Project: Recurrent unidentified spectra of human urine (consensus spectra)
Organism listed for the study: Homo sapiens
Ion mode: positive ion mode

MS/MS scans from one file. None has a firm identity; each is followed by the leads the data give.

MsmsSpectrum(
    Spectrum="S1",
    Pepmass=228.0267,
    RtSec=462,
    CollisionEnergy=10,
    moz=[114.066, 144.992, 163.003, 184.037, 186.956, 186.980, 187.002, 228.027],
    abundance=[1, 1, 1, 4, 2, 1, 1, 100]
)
Best ion formula, uncertain: C10H7NNaO4+. Estimated probability 0.58.
Assigned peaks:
  228.027 precursor
  184.037 C9H7NNaO2+ loss of CO2
Chance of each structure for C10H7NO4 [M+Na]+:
  xanthurenic acid, O=C(O)c1cc(O)c2cccc(O)c2n1 (0.29)
  none of these (0.71)

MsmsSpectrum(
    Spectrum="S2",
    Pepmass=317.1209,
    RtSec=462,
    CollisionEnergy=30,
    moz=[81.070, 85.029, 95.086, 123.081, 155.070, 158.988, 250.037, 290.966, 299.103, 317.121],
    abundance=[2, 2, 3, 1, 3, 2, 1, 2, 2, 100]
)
Fragments with one fitting formula: 155.070 C8H11O3+, 123.081 C8H11O+, 95.086 C7H11+, 85.029 C4H5O2+, 81.070 C6H9+.

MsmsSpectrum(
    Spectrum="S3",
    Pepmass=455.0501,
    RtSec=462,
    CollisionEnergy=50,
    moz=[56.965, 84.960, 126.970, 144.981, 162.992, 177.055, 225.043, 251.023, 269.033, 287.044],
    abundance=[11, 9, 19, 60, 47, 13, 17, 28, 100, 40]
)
Likely metal adduct ion. Estimated probability 0.82.
